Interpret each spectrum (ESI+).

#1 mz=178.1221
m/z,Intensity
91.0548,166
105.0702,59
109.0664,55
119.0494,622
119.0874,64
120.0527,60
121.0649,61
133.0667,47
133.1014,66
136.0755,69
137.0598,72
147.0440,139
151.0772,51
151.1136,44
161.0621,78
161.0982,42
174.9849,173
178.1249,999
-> Neutral losses: C3H6 to 136.0755, C3H9N to 119.0494. Fragments with one fitting formula: 121.0649 C8H9O+, 105.0702 C8H9+, 91.0548 C7H7+. Possible markers: 91.0548 (benzyl or tropylium). Candidate ion formulas, none certain: C11H16NO+ (score 0.16, explains 39%). RT = 1.3 min

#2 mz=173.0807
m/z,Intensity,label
81.0705,373,C6H9+ (loss of C2H4O4)
83.0498,171,C5H7O+ (loss of C3H6O3)
85.0653,106,C5H9O+ (loss of C3H4O3)
87.0447,134,C4H7O2+ (loss of C4H6O2)
95.0869,146,
97.0653,340,C6H9O+ (loss of C2H4O3)
99.0447,102,C5H7O2+ (loss of C3H6O2)
101.0613,210,
109.0651,417,C7H9O+ (loss of CH2O2 + H2O)
111.0444,443,C6H7O2+ (loss of C2H6O2)
113.0614,98,
127.0755,327,C7H11O2+ (loss of CH2O2)
129.0549,184,C6H9O3+ (loss of C2H4O)
137.0597,452,C8H9O2+ (loss of 2 H2O)
155.0724,475,
155.1066,202,
156.1406,270,
173.0805,999,C8H13O4+ precursor
-> Composition C8H13O4+; not identified further. Confidence 0.97. RT = 1.4 min

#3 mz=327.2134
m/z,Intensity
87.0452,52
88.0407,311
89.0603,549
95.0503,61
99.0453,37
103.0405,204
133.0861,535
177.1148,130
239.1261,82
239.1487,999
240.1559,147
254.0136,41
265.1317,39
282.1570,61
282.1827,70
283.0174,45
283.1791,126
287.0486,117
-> Fragments with one fitting formula: 89.0603 C4H9O2+. Possible markers: 89.0603 (polyethylene glycol unit). RT = 1.4 min

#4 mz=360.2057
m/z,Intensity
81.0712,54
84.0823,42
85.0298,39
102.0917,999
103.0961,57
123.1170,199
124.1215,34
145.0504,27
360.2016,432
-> Fragments with one fitting formula: 123.1170 C9H15+, 102.0917 C5H12NO+. RT = 1.4 min

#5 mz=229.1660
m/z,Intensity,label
81.0704,56,C6H9+
87.0558,264,C3H7N2O+
95.0862,76,C7H11+
107.0859,64,C8H11+
109.0651,57,C7H9O+
111.0806,64,C7H11O+
125.0964,70,
126.0915,65,C7H12NO+
130.0502,73,
143.1179,999,C7H15N2O+ (loss of C3H6N2O)
144.1216,75,
167.0705,91,
186.1125,84,
195.0660,58,
197.0423,80,
212.1398,380,C10H18N3O2+ (loss of NH3)
213.1431,58,
229.1663,348,C10H21N4O2+ precursor
-> Ion C10H21N4O2+, likely [M+H]+ of C10H20N4O2; structure open. This scan alone may not settle the call. Confidence 0.75. RT = 1.5 min.
Structure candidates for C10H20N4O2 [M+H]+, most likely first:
NCCCCCCNC(=O)N1CCNC1=O (in silico) (15%)
O=C1NCCCCCCNC(=O)NCCN1 (in silico) (4%)
none of these (81%)

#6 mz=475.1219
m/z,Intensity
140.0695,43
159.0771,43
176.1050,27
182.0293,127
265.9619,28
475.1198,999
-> Composition C21H24NaO11+; not identified further. This ion alone may not settle the call. RT = 1.5 min

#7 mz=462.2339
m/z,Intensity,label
135.0815,49,C9H11O+
147.0820,60,
161.0983,76,
165.0921,42,C10H13O2+
175.0780,101,
175.1131,57,
187.1142,91,
199.1147,61,
201.1298,87,
203.1071,119,C13H15O2+
205.0488,36,
211.1135,57,
217.1257,101,
229.1251,85,
247.1328,375,C15H19O3+
248.1404,77,
265.1433,999,C15H21O4+
266.1463,203,
-> Ion C21H36NO10+, likely [M+NH4]+ of C21H32O10; structure open. Class: Prenol lipids. This scan alone may not settle the call. Confidence 0.89. RT = 1.6 min.
Structure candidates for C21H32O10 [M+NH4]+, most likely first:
dihydrophaseic acid 4-O-glucoside, CC(C=CC1(O)C2(C)COC1(C)CC(OC1OC(CO)C(O)C(O)C1O)C2)=CC(=O)O (36%)
CC1C2(OC3OC(CO)C(O)C(O)C3O)CC34CC(=O)OC3(CC(O)C4C)C1(C)CO2 (9%)
none of these (55%)

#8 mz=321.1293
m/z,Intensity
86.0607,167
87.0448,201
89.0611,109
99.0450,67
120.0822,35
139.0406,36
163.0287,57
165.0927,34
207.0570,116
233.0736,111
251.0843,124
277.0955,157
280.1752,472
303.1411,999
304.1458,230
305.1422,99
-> Fragments with one fitting formula: 87.0448 C4H7O2+, 86.0607 C4H8NO+. RT = 1.6 min

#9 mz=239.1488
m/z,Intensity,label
89.0602,999,C4H9O2+
95.0496,245,C6H7O+
95.0861,168,C7H11+
97.0651,170,C6H9O+
99.0445,400,C5H7O2+
107.0859,161,C8H11+
109.0663,240,
123.0806,217,
133.0860,404,
135.0804,158,C9H11O+
139.0393,158,
163.0750,175,
165.0910,161,
177.0911,156,
181.0497,275,
181.0854,232,
221.1202,190,
223.0960,213,
-> Ion formula probably C10H23O6+. Confidence 0.79. RT = 1.6 min.
Structure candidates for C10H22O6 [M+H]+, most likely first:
pentaethylene glycol, OCCOCCOCCOCCOCCO (32%)
1,2,5,6-tetramethoxyhexane-3,4-diol, COCC(OC)C(O)C(O)C(COC)OC (6%)
COCC(O)C(OC)C(OC)C(CO)OC (3%)
none of these (59%)

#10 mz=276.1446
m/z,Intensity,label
88.0400,52,C3H6NO2+
99.0810,21,
107.0493,41,C7H7O+
111.0445,24,
116.0345,999,C4H6NO3+
117.0379,51,
129.0701,27,
132.0659,55,C5H10NO3+
134.0455,26,
135.0441,112,C8H7O2+
142.0778,95,
143.0848,23,
156.1387,21,
162.0397,660,C5H8NO5+
163.0429,43,
230.1388,65,C11H20NO4+ (loss of CH2O2)
276.1478,137,C12H22NO6+ precursor
-> Ion formula probably C12H22NO6+. Confidence 0.69. RT = 1.6 min

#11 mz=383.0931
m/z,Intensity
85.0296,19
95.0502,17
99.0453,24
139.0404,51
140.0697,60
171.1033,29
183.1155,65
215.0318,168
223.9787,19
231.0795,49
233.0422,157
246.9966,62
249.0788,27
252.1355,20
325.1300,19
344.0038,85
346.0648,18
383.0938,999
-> Unknown. RT = 1.7 min

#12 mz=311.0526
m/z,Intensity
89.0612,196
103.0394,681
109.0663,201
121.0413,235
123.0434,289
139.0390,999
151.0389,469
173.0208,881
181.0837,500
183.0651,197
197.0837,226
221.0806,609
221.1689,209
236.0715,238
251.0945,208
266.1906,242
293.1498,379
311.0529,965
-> Ion formula probably C15H12NaO6+. This ion alone may not settle the call. RT = 1.7 min

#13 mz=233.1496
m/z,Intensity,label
83.0861,81,C6H11+
85.0402,400,C3H5N2O+
95.0860,106,C7H11+
98.0252,116,
103.0506,55,C3H7N2O2+
109.1016,52,C8H13+
111.0821,42,
115.0505,165,C4H7N2O2+
137.0979,49,
139.0755,51,C8H11O2+ (loss of C2H10N2O2)
154.1226,331,C9H16NO+ (loss of CH5NO3)
155.1068,96,C9H15O2+ (loss of CH6N2O2)
155.1261,36,
157.0860,69,C8H13O3+ (loss of C2H8N2O)
172.1330,205,C9H18NO2+ (loss of CH3NO2)
199.0962,57,
215.1393,37,C10H19N2O3+ (loss of H2O)
233.1494,999,C10H21N2O4+ precursor
-> Ion C10H21N2O4+, likely [M+H]+ of C10H20N2O4; structure open. Confidence 0.81. RT = 1.7 min

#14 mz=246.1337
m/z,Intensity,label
76.0399,22,
85.0290,251,C4H5O2+
85.0401,64,
86.0242,368,C3H4NO2+
86.0971,23,
95.0496,43,C6H7O+
99.0809,56,C6H11O+
102.0554,99,C4H8NO2+
104.0346,79,C3H6NO3+
124.0872,35,
130.0498,26,
132.0292,999,C4H6NO4+
133.0329,54,
153.0908,42,C9H13O2+ (loss of C2H7NO3)
156.1018,21,
187.0965,47,C9H15O4+ (loss of C2H5NO)
200.1281,109,C10H18NO3+ (loss of CH2O2)
246.1376,130,
-> Ion C11H20NO5+, likely [M+H]+ of C11H19NO5; structure open. Class: Carboxylic acids and derivatives. Confidence 0.83. RT = 1.7 min.
Structure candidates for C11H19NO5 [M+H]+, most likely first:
CCCCCC(=O)CC(NCC(=O)O)C(=O)O (in silico) (12%)
none of these (88%)

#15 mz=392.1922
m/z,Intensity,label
85.0289,47,C4H5O2+
107.0495,120,C7H7O+
135.0805,66,C9H11O+
149.0234,939,C8H5O3+
150.0268,154,
163.0753,396,C10H11O2+
164.0788,38,
167.0338,83,C8H7O4+
167.0703,677,C9H11O3+
168.0735,77,
185.0811,25,
195.1016,360,C11H15O3+
196.1056,46,
203.0702,21,
213.1121,999,C11H17O4+
214.1156,144,
231.0648,44,
-> [M+NH4]+ of C17H26O9; a weak lead is Dihydrosyringin, COc1cc(CCCO)cc(OC)c1OC1OC(CO)C(O)C(O)C1O or something close to it. Confidence 0.62. RT = 1.8 min.
Structure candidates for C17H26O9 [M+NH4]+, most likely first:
Dihydrosyringin, COc1cc(CCCO)cc(OC)c1OC1OC(CO)C(O)C(O)C1O (62%)
none of these (38%)

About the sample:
Organism: Homo sapiens
Instrument: Q Exactive
Preparation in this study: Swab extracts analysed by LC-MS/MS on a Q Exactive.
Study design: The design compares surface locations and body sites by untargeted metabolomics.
Area: right
Material: skin swab
Study: MS Human habitat Group 3
Tags: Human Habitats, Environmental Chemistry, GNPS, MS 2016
